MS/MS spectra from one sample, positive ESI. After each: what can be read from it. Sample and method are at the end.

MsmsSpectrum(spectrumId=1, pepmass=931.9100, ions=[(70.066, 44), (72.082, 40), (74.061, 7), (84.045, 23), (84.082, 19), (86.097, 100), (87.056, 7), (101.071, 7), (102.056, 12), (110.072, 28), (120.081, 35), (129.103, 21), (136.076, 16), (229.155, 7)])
Small ions: 102.056 C4H8NO2+, 101.071 C4H9N2O+, 86.097 C5H12N+, 84.082 C5H10N+, 84.045 C4H6NO+, 74.061 C3H8NO+, 72.082 C4H10N+, 70.066 C4H8N+. Commonly read as 86.097 (leucine or isoleucine immonium), 84.082 (lysine or pipecolate immonium), 84.045 (glutamate or glutamine fragment), though other structures fit. Retention 559 s.

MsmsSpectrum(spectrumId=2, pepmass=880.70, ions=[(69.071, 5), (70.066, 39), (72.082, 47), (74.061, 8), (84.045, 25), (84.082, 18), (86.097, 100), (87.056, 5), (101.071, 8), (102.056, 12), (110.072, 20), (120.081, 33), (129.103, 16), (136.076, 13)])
Small ions: 136.076 C8H10NO+, 102.056 C4H8NO2+, 86.097 C5H12N+, 84.082 C5H10N+, 84.045 C4H6NO+, 74.061 C3H8NO+, 72.082 C4H10N+, 70.066 C4H8N+. Commonly read as 86.097 (leucine or isoleucine immonium), 84.082 (lysine or pipecolate immonium), 84.045 (glutamate or glutamine fragment), though other structures fit. Retention 559 s.

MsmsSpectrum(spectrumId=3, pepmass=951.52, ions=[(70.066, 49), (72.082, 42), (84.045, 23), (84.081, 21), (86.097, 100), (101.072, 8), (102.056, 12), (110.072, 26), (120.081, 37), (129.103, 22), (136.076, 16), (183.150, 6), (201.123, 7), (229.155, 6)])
Small ions: 136.076 C8H10NO+, 102.056 C4H8NO2+, 101.072 C4H9N2O+, 86.097 C5H12N+, 84.081 C5H10N+, 84.045 C4H6NO+, 72.082 C4H10N+, 70.066 C4H8N+. Commonly read as 136.076 (tyrosine immonium), 86.097 (leucine or isoleucine immonium), 84.081 (lysine or pipecolate immonium), though other structures fit. Retention 559 s.

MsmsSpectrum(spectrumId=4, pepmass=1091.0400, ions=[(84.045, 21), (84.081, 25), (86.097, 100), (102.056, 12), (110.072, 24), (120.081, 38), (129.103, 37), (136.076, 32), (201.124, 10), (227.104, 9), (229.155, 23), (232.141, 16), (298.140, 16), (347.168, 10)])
Small ions: 136.076 C8H10NO+, 102.056 C4H8NO2+, 86.097 C5H12N+, 84.081 C5H10N+, 84.045 C4H6NO+. Commonly read as 136.076 (tyrosine immonium), 86.097 (leucine or isoleucine immonium), 84.081 (lysine or pipecolate immonium), though other structures fit. Retention 560 s.

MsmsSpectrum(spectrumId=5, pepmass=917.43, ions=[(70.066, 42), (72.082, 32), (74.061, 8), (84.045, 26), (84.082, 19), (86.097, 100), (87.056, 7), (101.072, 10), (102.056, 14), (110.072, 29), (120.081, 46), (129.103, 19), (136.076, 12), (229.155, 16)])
Small ions: 136.076 C8H10NO+, 102.056 C4H8NO2+, 101.072 C4H9N2O+, 86.097 C5H12N+, 84.082 C5H10N+, 84.045 C4H6NO+, 72.082 C4H10N+, 70.066 C4H8N+. Commonly read as 86.097 (leucine or isoleucine immonium), 84.082 (lysine or pipecolate immonium), 84.045 (glutamate or glutamine fragment), though other structures fit. Retention 560 s.

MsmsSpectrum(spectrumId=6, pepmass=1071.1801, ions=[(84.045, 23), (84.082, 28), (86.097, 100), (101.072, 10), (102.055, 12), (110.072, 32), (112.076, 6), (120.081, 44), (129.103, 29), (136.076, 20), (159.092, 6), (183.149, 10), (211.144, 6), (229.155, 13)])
Small ions: 159.092 C10H11N2+, 136.076 C8H10NO+, 112.076 C6H10NO+, 102.055 C4H8NO2+, 101.072 C4H9N2O+, 86.097 C5H12N+, 84.082 C5H10N+, 84.045 C4H6NO+. Commonly read as 136.076 (tyrosine immonium), 86.097 (leucine or isoleucine immonium), 84.082 (lysine or pipecolate immonium), though other structures fit. Retention 560 s.

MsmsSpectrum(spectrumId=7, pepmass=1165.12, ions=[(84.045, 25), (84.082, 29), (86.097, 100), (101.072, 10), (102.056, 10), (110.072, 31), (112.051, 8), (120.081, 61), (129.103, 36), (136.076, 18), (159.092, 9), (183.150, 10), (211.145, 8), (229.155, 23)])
Small ions: 159.092 C10H11N2+, 136.076 C8H10NO+, 110.072 C5H8N3+, 102.056 C4H8NO2+, 101.072 C4H9N2O+, 86.097 C5H12N+, 84.082 C5H10N+, 84.045 C4H6NO+. Commonly read as 136.076 (tyrosine immonium), 110.072 (histidine immonium), 86.097 (leucine or isoleucine immonium), though other structures fit. Retention 560 s.

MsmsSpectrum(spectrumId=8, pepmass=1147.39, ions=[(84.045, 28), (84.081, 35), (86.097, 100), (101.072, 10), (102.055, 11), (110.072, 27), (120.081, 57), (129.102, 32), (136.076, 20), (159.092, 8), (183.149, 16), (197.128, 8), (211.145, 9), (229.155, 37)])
Small ions: 159.092 C10H11N2+, 110.072 C5H8N3+, 102.055 C4H8NO2+, 101.072 C4H9N2O+, 86.097 C5H12N+, 84.081 C5H10N+, 84.045 C4H6NO+. Commonly read as 110.072 (histidine immonium), 86.097 (leucine or isoleucine immonium), 84.081 (lysine or pipecolate immonium), though other structures fit. Retention 560 s.

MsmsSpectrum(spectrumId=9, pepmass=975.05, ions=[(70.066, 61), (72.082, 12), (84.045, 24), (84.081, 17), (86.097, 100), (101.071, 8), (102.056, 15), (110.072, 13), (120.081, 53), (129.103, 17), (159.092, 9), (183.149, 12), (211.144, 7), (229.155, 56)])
Small ions: 159.092 C10H11N2+, 102.056 C4H8NO2+, 101.071 C4H9N2O+, 86.097 C5H12N+, 84.081 C5H10N+, 84.045 C4H6NO+, 72.082 C4H10N+, 70.066 C4H8N+. Commonly read as 86.097 (leucine or isoleucine immonium), 84.081 (lysine or pipecolate immonium), 84.045 (glutamate or glutamine fragment), though other structures fit. Retention 561 s.

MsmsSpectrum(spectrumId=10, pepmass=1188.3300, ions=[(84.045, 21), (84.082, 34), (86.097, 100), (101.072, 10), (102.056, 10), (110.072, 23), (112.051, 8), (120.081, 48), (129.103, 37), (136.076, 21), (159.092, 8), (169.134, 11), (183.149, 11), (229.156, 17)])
Small ions: 159.092 C10H11N2+, 136.076 C8H10NO+, 102.056 C4H8NO2+, 101.072 C4H9N2O+, 86.097 C5H12N+, 84.082 C5H10N+, 84.045 C4H6NO+. Commonly read as 136.076 (tyrosine immonium), 86.097 (leucine or isoleucine immonium), 84.082 (lysine or pipecolate immonium), though other structures fit. Retention 561 s.

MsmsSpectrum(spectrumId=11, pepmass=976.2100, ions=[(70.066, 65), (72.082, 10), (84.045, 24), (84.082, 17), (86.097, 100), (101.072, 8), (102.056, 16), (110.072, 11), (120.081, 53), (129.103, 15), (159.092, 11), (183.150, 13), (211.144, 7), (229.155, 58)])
Small ions: 159.092 C10H11N2+, 102.056 C4H8NO2+, 101.072 C4H9N2O+, 86.097 C5H12N+, 84.082 C5H10N+, 84.045 C4H6NO+, 72.082 C4H10N+, 70.066 C4H8N+. Commonly read as 86.097 (leucine or isoleucine immonium), 84.082 (lysine or pipecolate immonium), 84.045 (glutamate or glutamine fragment), though other structures fit. Retention 562 s.

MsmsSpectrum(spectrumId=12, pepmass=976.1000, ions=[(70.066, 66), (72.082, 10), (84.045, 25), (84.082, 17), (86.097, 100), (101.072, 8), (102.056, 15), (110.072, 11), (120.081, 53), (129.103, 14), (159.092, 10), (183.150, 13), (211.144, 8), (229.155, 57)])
Small ions: 159.092 C10H11N2+, 102.056 C4H8NO2+, 101.072 C4H9N2O+, 86.097 C5H12N+, 84.082 C5H10N+, 84.045 C4H6NO+, 72.082 C4H10N+, 70.066 C4H8N+. Commonly read as 86.097 (leucine or isoleucine immonium), 84.082 (lysine or pipecolate immonium), 84.045 (glutamate or glutamine fragment), though other structures fit. Retention 562 s.

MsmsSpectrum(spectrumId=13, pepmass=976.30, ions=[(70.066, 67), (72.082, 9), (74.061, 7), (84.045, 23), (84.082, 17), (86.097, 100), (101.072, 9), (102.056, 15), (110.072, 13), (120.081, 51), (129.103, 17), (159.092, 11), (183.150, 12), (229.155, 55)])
Small ions: 159.092 C10H11N2+, 102.056 C4H8NO2+, 101.072 C4H9N2O+, 86.097 C5H12N+, 84.082 C5H10N+, 84.045 C4H6NO+, 72.082 C4H10N+, 70.066 C4H8N+. Commonly read as 86.097 (leucine or isoleucine immonium), 84.082 (lysine or pipecolate immonium), 84.045 (glutamate or glutamine fragment), though other structures fit. Retention 562 s.

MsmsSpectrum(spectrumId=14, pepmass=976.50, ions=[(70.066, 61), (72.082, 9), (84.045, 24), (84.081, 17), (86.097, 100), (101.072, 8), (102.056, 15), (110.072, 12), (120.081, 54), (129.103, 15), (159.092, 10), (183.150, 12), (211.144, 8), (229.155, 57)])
Small ions: 159.092 C10H11N2+, 102.056 C4H8NO2+, 101.072 C4H9N2O+, 86.097 C5H12N+, 84.081 C5H10N+, 84.045 C4H6NO+, 72.082 C4H10N+, 70.066 C4H8N+. Commonly read as 86.097 (leucine or isoleucine immonium), 84.081 (lysine or pipecolate immonium), 84.045 (glutamate or glutamine fragment), though other structures fit. Retention 562 s.

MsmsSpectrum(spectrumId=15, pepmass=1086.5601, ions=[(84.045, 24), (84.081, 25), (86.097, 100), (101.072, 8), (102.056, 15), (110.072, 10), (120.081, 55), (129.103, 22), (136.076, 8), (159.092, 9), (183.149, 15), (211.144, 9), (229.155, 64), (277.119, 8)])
Small ions: 159.092 C10H11N2+, 102.056 C4H8NO2+, 101.072 C4H9N2O+, 86.097 C5H12N+, 84.081 C5H10N+, 84.045 C4H6NO+. Commonly read as 86.097 (leucine or isoleucine immonium), 84.081 (lysine or pipecolate immonium), 84.045 (glutamate or glutamine fragment), though other structures fit. Retention 563 s.

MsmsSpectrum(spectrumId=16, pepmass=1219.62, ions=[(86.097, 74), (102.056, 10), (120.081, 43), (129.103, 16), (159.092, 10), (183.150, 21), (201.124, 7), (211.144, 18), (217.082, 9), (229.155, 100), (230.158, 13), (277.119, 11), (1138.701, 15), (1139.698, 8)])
Small ions: 159.092 C10H11N2+, 102.056 C4H8NO2+, 86.097 C5H12N+. Commonly read as 86.097 (leucine or isoleucine immonium), though other structures fit. Retention 563 s.

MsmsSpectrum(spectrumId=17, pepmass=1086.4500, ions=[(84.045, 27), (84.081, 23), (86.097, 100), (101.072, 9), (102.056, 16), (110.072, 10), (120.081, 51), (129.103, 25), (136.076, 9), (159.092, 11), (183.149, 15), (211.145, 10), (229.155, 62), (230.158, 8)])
Small ions: 159.092 C10H11N2+, 136.076 C8H10NO+, 102.056 C4H8NO2+, 101.072 C4H9N2O+, 86.097 C5H12N+, 84.081 C5H10N+, 84.045 C4H6NO+. Commonly read as 86.097 (leucine or isoleucine immonium), 84.081 (lysine or pipecolate immonium), 84.045 (glutamate or glutamine fragment), though other structures fit. Retention 563 s.

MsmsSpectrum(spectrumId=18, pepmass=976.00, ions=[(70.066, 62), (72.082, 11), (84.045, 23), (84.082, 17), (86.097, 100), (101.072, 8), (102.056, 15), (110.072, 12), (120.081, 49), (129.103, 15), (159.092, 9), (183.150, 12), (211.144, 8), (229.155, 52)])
Small ions: 159.092 C10H11N2+, 102.056 C4H8NO2+, 101.072 C4H9N2O+, 86.097 C5H12N+, 84.082 C5H10N+, 84.045 C4H6NO+, 72.082 C4H10N+, 70.066 C4H8N+. Commonly read as 86.097 (leucine or isoleucine immonium), 84.082 (lysine or pipecolate immonium), 84.045 (glutamate or glutamine fragment), though other structures fit. Retention 563 s.

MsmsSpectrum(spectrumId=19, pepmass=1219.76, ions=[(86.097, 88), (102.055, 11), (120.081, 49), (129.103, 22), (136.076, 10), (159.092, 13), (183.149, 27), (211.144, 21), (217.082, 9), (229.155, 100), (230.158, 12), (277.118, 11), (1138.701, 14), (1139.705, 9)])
Small ions: 159.092 C10H11N2+, 136.076 C8H10NO+, 102.055 C4H8NO2+, 86.097 C5H12N+. Commonly read as 86.097 (leucine or isoleucine immonium), though other structures fit. Retention 564 s.

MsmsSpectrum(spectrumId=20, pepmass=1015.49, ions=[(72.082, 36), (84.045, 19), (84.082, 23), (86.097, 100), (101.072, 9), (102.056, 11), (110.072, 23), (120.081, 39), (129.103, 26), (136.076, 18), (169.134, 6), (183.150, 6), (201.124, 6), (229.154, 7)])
Small ions: 136.076 C8H10NO+, 102.056 C4H8NO2+, 101.072 C4H9N2O+, 86.097 C5H12N+, 84.082 C5H10N+, 84.045 C4H6NO+, 72.082 C4H10N+. Commonly read as 136.076 (tyrosine immonium), 86.097 (leucine or isoleucine immonium), 84.082 (lysine or pipecolate immonium), though other structures fit. Retention 565 s.

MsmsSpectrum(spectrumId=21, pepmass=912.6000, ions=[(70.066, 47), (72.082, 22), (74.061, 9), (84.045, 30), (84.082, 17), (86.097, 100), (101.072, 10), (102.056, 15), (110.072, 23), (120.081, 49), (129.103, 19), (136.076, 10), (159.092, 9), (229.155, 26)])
Small ions: 136.076 C8H10NO+, 102.056 C4H8NO2+, 101.072 C4H9N2O+, 86.097 C5H12N+, 84.082 C5H10N+, 84.045 C4H6NO+, 72.082 C4H10N+, 70.066 C4H8N+. Commonly read as 86.097 (leucine or isoleucine immonium), 84.082 (lysine or pipecolate immonium), 84.045 (glutamate or glutamine fragment), though other structures fit. Retention 565 s.

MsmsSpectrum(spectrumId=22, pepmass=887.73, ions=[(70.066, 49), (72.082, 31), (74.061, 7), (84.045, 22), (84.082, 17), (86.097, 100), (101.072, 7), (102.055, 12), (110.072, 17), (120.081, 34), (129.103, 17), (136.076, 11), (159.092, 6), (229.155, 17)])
Small ions: 136.076 C8H10NO+, 102.055 C4H8NO2+, 86.097 C5H12N+, 84.082 C5H10N+, 84.045 C4H6NO+, 74.061 C3H8NO+, 72.082 C4H10N+, 70.066 C4H8N+. Commonly read as 86.097 (leucine or isoleucine immonium), 84.082 (lysine or pipecolate immonium), 84.045 (glutamate or glutamine fragment), though other structures fit. Retention 565 s.

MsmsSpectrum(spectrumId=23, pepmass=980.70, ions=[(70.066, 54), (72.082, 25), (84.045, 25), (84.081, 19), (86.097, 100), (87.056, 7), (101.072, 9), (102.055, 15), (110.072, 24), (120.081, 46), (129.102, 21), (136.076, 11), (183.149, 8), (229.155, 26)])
Small ions: 136.076 C8H10NO+, 110.072 C5H8N3+, 102.055 C4H8NO2+, 86.097 C5H12N+, 84.081 C5H10N+, 84.045 C4H6NO+, 72.082 C4H10N+, 70.066 C4H8N+. Commonly read as 110.072 (histidine immonium), 86.097 (leucine or isoleucine immonium), 84.081 (lysine or pipecolate immonium), though other structures fit. Retention 566 s.

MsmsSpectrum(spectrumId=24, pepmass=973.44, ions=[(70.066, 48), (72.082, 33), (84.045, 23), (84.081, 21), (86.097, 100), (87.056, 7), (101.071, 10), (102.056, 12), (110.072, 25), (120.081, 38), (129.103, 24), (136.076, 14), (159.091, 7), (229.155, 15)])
Small ions: 136.076 C8H10NO+, 102.056 C4H8NO2+, 101.071 C4H9N2O+, 86.097 C5H12N+, 84.081 C5H10N+, 84.045 C4H6NO+, 72.082 C4H10N+, 70.066 C4H8N+. Commonly read as 86.097 (leucine or isoleucine immonium), 84.081 (lysine or pipecolate immonium), 84.045 (glutamate or glutamine fragment), though other structures fit. Retention 566 s.

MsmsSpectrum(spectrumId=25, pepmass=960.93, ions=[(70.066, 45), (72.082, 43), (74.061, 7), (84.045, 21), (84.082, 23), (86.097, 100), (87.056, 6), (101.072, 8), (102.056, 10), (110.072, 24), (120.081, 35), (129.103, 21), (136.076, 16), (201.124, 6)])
Small ions: 136.076 C8H10NO+, 102.056 C4H8NO2+, 101.072 C4H9N2O+, 86.097 C5H12N+, 84.082 C5H10N+, 84.045 C4H6NO+, 72.082 C4H10N+, 70.066 C4H8N+. Commonly read as 136.076 (tyrosine immonium), 86.097 (leucine or isoleucine immonium), 84.082 (lysine or pipecolate immonium), though other structures fit. Retention 566 s.

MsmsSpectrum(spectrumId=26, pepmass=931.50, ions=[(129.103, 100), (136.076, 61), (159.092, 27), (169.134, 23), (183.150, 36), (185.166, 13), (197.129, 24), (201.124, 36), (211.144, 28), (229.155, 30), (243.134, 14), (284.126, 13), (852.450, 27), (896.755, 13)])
Small ions: 159.092 C10H11N2+, 136.076 C8H10NO+. Commonly read as 159.092 (tryptophan immonium), 136.076 (tyrosine immonium), though other structures fit. Retention 566 s.

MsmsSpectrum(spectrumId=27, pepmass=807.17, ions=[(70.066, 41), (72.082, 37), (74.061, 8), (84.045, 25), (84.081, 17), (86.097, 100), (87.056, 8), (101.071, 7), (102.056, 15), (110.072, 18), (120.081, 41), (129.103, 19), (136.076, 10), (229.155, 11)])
Small ions: 102.056 C4H8NO2+, 87.056 C3H7N2O+, 86.097 C5H12N+, 84.081 C5H10N+, 84.045 C4H6NO+, 74.061 C3H8NO+, 72.082 C4H10N+, 70.066 C4H8N+. Commonly read as 86.097 (leucine or isoleucine immonium), 84.081 (lysine or pipecolate immonium), 84.045 (glutamate or glutamine fragment), though other structures fit. Retention 567 s.

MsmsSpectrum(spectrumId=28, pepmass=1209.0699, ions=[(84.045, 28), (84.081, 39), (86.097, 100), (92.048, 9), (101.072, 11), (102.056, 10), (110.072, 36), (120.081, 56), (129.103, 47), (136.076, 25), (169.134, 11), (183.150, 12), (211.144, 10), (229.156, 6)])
Small ions: 169.134 C9H17N2O+, 136.076 C8H10NO+, 110.072 C5H8N3+, 102.056 C4H8NO2+, 101.072 C4H9N2O+, 86.097 C5H12N+, 84.081 C5H10N+, 84.045 C4H6NO+. Commonly read as 136.076 (tyrosine immonium), 110.072 (histidine immonium), 86.097 (leucine or isoleucine immonium), though other structures fit. Retention 567 s.

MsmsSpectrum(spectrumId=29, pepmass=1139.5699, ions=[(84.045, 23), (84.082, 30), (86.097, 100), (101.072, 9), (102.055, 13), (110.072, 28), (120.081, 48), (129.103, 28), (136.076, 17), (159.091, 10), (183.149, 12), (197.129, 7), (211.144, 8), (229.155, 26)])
Small ions: 159.091 C10H11N2+, 136.076 C8H10NO+, 102.055 C4H8NO2+, 101.072 C4H9N2O+, 86.097 C5H12N+, 84.082 C5H10N+, 84.045 C4H6NO+. Commonly read as 136.076 (tyrosine immonium), 86.097 (leucine or isoleucine immonium), 84.082 (lysine or pipecolate immonium), though other structures fit. Retention 567 s.

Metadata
Organism: Nostoc punctiforme
Mass spectrometer: Q Exactive
Preparation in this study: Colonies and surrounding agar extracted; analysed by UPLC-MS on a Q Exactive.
Sample metadata: strain: ATCC 29133 (PCC 73102); genotype: pks2 knockout
Dataset: Nostoc punctiforme ATCC 29133
Repository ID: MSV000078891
